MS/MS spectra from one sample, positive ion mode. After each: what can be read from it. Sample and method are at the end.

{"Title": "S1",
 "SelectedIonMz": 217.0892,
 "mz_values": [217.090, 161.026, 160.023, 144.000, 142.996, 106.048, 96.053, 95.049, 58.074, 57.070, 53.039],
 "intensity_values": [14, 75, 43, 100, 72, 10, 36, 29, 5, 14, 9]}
Likely magnesium adduct ion: MgC4H16N3O4Na+. RT = 891 s Energy setting: 30.

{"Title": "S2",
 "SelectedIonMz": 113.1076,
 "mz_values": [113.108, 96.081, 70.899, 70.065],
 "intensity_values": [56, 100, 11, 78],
 "label": ["precursor", "C6H10N+", "", "C4H8N+"]}
Ion C6H13N2+, likely [M+H]+ of C6H12N2; structure open. RT = 892 s Energy setting: 30.

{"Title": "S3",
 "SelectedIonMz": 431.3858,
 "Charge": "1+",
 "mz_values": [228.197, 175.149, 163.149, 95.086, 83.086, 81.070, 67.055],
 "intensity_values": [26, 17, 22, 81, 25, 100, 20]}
By mass alone: 95.086 C7H11+, 83.086 C6H11+, 81.070 C6H9+, 67.055 C5H7+. No confident formula. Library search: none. RT = 892 s Energy setting: 30.

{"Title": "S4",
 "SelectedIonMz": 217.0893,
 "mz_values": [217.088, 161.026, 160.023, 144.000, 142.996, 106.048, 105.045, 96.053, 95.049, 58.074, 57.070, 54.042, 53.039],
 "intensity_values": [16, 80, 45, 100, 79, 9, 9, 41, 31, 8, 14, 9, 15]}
Likely magnesium adduct ion: MgC4H16N3O4Na+. RT = 895 s Energy setting: 30.

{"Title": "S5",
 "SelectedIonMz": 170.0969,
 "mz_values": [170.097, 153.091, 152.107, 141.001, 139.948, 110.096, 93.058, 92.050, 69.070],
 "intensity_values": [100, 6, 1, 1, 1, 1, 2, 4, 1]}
Composition C12H12N+; not identified further. RT = 895 s Energy setting: 30.

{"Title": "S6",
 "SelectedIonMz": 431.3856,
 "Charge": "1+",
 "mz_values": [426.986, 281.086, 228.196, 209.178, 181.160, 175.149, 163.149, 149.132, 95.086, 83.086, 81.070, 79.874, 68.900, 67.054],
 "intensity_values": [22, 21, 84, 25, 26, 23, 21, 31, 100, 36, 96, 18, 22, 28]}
Candidate ion formulas, none certain: C24H51N2O4+ 0.76. Assuming C24H51N2O4+: fragment formulas: 228.196 C13H26NO2+, 175.149 C13H19+, 163.149 C12H19+, 149.132 C11H17+, 95.086 C7H11+, 83.086 C6H11+, 81.070 C6H9+, 67.054 C5H7+. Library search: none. RT = 895 s Energy setting: 30.

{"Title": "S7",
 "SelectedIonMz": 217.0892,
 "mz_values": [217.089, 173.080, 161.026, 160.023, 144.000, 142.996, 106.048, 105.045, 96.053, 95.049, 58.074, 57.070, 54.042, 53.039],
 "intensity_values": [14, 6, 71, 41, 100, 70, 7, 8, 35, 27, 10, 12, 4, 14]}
Likely magnesium adduct ion: MgC4H16N3O4Na+. RT = 898 s Energy setting: 30.

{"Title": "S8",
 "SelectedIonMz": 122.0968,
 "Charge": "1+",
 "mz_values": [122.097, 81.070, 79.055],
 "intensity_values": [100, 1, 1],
 "label": ["precursor", "C6H9+", "C6H7+"]}
Composition C8H12N+; not identified further. This scan alone may not settle the call. RT = 899 s Energy setting: 30.

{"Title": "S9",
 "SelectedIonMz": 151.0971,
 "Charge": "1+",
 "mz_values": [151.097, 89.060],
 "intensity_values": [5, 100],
 "label": ["precursor", "C4H9O2+"]}
Ion C6H15O4+, likely [M+H]+ of C6H14O4; structure open. RT = 899 s Energy setting: 30.
Structure candidates for C6H14O4 [M+H]+, most likely first: Triethylene glycol, OCCOCCOCCO 41% | none of these 59%

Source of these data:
Organism: Homo sapiens
Mass spectrometer: Thermo Q Exactive Plus Orbitrap
Sample metadata: time: time point 4; method: HILIC, positive mode; material: jejunum lumen supernatant; factor: Time point 4
Project: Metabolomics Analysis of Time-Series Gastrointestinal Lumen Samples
